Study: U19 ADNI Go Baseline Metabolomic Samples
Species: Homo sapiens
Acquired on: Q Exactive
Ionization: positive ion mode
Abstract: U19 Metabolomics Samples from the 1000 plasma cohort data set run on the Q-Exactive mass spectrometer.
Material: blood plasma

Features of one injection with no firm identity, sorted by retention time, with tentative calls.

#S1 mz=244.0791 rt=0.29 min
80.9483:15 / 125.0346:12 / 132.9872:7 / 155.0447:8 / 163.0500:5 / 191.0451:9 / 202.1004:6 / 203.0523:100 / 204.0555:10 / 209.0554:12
Fragments with one fitting formula: 163.0500 C8H7N2O2+, 125.0346 C5H5N2O2+. Formula: undetermined. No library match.

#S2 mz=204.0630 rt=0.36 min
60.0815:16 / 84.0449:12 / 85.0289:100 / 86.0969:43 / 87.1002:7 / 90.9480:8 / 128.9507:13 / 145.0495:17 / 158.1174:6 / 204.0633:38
Ion formula probably C9H11NNaO3+. This ion alone may not settle the call.

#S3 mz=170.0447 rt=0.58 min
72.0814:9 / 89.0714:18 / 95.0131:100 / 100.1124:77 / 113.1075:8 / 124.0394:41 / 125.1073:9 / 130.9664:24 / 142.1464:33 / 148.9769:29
Mass differences fit CH2O2 to 124.0394, C2H5NO2 to 95.0131. Fragments: 124.0394 C6H6NO2+, 95.0131 C5H3O2+. [M+H]+ of C7H7NO4; best candidate, uncertain: N-(2-furoyl)glycine, O=C(O)CNC(=O)c1ccco1. Some main peaks are unassigned, so the spectrum may be mixed.

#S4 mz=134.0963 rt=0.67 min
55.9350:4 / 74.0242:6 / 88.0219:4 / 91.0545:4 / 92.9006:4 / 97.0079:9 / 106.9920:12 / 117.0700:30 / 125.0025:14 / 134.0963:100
Mass differences fit NH3 to 117.0700. The ion is C9H12N+. A better scan would help confirm this.

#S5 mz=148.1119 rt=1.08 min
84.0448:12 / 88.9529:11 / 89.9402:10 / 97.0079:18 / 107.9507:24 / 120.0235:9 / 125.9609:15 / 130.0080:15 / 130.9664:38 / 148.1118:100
Ion formula probably C10H14N+. A better scan would help confirm this.

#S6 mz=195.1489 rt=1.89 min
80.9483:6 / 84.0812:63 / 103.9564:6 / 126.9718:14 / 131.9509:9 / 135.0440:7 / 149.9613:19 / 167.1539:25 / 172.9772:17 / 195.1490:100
Mass differences fit CO to 167.1539. Peaks explained: 167.1539 C10H19N2+, 84.0812 C5H10N+. Ion formula probably C11H19N2O+.

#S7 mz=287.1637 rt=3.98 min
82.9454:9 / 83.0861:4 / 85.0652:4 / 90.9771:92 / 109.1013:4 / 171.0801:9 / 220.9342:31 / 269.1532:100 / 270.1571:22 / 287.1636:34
Mass differences fit H2O to 269.1532. Peaks explained: 269.1532 C18H21O2+, 171.0801 C12H11O+, 85.0652 C5H9O+. Ion C18H23O3+, likely [M+H]+ of C18H22O3; structure open. Some main peaks are unassigned, so the spectrum may be mixed.

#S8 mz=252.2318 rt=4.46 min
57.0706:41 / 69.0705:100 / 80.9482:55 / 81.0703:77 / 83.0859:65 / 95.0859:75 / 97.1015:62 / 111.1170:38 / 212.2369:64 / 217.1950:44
Mass differences fit H2O + NH3 to 217.1950. Fragment formulas: 95.0859 C7H11+, 83.0859 C6H11+, 81.0703 C6H9+, 69.0705 C5H9+. A weak lead: FA 16:2 amide, C16H29NO, [M+H]+.

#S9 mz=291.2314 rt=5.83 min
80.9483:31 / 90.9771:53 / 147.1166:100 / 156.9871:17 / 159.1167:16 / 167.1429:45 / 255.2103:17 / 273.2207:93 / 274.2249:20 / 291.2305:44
Mass differences fit H2O to 273.2207, 2 H2O to 255.2103. Fragments: 273.2207 C19H29O+, 147.1166 C11H15+. Ion C19H31O2+, likely [M+H]+ of C19H30O2; structure open.
Ranked candidates for C19H30O2 [M+H]+: androst-5-en-3beta,17beta-diol, CC12CCC(O)CC1=CCC1C2CCC2(C)C(O)CCC12: 0.44; something else: 0.56

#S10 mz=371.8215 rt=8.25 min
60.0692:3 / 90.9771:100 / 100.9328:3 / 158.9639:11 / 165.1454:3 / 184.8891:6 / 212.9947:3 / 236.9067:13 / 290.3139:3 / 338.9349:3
Likely inorganic or metal-containing ion.
